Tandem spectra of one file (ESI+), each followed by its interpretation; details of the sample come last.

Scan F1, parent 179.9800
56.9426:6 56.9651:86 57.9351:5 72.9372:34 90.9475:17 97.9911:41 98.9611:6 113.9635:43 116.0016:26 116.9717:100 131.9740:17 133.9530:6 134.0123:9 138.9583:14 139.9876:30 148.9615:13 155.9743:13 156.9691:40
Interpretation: Reads as inorganic or metal-containing ion. (p = 0.80). RT = 12.1 min

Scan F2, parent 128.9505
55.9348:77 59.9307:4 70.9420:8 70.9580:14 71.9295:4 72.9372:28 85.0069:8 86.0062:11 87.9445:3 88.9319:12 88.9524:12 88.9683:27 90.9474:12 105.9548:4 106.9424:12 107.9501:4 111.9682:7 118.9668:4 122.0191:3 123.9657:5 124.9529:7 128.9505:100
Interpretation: Reads as inorganic or metal-containing ion. (p = 0.80). RT = 12.0 min

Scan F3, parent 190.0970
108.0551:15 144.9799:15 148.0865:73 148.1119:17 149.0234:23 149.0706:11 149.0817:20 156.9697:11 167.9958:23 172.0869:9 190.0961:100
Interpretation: C10H12N3O+; most likely C10H11N3O as [M+H]+. No structure assigned. RT = 11.9 min

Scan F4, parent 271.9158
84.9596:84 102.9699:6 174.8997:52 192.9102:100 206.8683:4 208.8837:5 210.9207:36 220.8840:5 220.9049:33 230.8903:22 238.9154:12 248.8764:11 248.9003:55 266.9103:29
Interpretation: Reads as inorganic or metal-containing ion. (p = 0.80). RT = 11.9 min

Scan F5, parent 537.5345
281.2944:32[C18H37N2+] 282.2782:100[C18H36NO+] 283.2817:9 299.3047:23[C18H39N2O+]
Interpretation: Tentatively N-[2-(hexadecanoylamino)ethyl]hexadecanamide, CCCCCCCCCCCCCCCC(=O)NCCNC(=O)CCCCCCCCCCCCCCC or a related isomer (C34H68N2O2, [M+H]+). Class: Fatty Acyls. (p = 0.68). RT = 11.4 min.
Chance of each structure for C34H68N2O2 [M+H]+: N-[2-(hexadecanoylamino)ethyl]hexadecanamide, CCCCCCCCCCCCCCCC(=O)NCCNC(=O)CCCCCCCCCCCCCCC (68%); something else (32%)

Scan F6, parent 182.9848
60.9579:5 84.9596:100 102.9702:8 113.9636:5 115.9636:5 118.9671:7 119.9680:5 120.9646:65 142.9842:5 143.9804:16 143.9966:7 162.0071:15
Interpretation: Reads as inorganic or metal-containing ion. (p = 0.80). RT = 12.1 min

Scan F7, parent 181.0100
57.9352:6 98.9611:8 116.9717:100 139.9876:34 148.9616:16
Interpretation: Reads as inorganic or metal-containing ion. (p = 0.80). RT = 11.4 min

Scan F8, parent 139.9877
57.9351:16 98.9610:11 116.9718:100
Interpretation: Reads as inorganic or metal-containing ion. (p = 0.80). RT = 11.3 min

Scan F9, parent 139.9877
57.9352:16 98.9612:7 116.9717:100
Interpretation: Reads as inorganic or metal-containing ion. (p = 0.80). RT = 11.1 min

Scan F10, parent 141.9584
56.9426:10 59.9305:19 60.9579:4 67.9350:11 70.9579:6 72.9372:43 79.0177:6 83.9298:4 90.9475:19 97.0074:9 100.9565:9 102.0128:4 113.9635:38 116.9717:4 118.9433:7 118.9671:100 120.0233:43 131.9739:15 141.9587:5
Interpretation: Reads as inorganic or metal-containing ion. (p = 0.80). RT = 12.2 min

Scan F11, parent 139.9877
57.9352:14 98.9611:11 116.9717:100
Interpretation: Reads as inorganic or metal-containing ion. (p = 0.80). RT = 11.6 min

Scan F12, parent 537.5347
281.2936:34 282.2784:100[C18H36NO+] 283.2824:14 299.3040:20
Interpretation: Tentatively N-[2-(hexadecanoylamino)ethyl]hexadecanamide, CCCCCCCCCCCCCCCC(=O)NCCNC(=O)CCCCCCCCCCCCCCC or a related isomer (C34H68N2O2, [M+H]+). Class: Fatty Acyls. A better scan would help confirm this. (p = 0.53). RT = 11.3 min.
Chance of each structure for C34H68N2O2 [M+H]+: N-[2-(hexadecanoylamino)ethyl]hexadecanamide, CCCCCCCCCCCCCCCC(=O)NCCNC(=O)CCCCCCCCCCCCCCC (53%); something else (47%)

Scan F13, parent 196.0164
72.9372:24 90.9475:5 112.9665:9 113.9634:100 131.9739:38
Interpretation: Reads as inorganic or metal-containing ion. (p = 0.80). RT = 11.9 min

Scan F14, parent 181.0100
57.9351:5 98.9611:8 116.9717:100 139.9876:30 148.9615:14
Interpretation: Reads as inorganic or metal-containing ion. (p = 0.80). RT = 11.6 min

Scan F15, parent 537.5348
61.9246:6 106.0849:6 125.9013:6 190.8110:6 200.1155:6 281.2946:30[C18H37N2+] 282.2785:100[C18H36NO+] 299.3044:15[C18H39N2O+]
Interpretation: Likely N-[2-(hexadecanoylamino)ethyl]hexadecanamide, CCCCCCCCCCCCCCCC(=O)NCCNC(=O)CCCCCCCCCCCCCCC or a close isomer (C34H68N2O2, [M+H]+). Class: Fatty Acyls. (p = 0.72). RT = 11.1 min.
Chance of each structure for C34H68N2O2 [M+H]+: N-[2-(hexadecanoylamino)ethyl]hexadecanamide, CCCCCCCCCCCCCCCC(=O)NCCNC(=O)CCCCCCCCCCCCCCC (72%); 2-hexyl-N-[2-(2-hexyldecanoylamino)ethyl]decanamide, CCCCCCCCC(CCCCCC)C(=O)NCCNC(=O)C(CCCCCC)CCCCCCCC (4%); something else (24%)

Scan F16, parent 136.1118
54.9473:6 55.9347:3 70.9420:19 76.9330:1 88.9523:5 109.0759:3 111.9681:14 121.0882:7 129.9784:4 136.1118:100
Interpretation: Ion formula probably C9H14N+. RT = 12.1 min

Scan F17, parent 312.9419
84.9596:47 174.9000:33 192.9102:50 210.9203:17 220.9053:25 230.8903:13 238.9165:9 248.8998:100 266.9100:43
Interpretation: Reads as inorganic or metal-containing ion. (p = 0.80). RT = 12.1 min

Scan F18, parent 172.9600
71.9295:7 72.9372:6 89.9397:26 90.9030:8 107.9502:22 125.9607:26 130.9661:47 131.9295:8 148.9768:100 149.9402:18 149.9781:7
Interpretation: Reads as inorganic or metal-containing ion. (p = 0.80). RT = 12.0 min

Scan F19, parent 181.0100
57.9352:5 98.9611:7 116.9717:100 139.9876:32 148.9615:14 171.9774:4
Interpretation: Reads as inorganic or metal-containing ion. (p = 0.80). RT = 10.9 min

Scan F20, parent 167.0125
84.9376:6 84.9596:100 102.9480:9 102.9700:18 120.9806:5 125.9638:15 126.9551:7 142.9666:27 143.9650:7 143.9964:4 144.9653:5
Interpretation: Reads as inorganic or metal-containing ion. (p = 0.80). RT = 12.1 min

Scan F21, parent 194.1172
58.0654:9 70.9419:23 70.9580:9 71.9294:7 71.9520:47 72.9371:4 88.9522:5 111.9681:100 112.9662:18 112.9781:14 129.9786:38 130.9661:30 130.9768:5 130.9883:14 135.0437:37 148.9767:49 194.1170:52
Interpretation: C11H16NO2+; most likely C11H16NO2 as [M]+. No structure assigned. Some main peaks are unassigned, so the spectrum may be mixed. RT = 12.1 min

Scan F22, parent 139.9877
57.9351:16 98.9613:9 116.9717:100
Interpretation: Reads as inorganic or metal-containing ion. (p = 0.80). RT = 10.8 min

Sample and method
Acquired on: Q Exactive
Method: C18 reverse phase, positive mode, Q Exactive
Run type: blank
Data set: CMI - SEED - Cecum Metabolomics
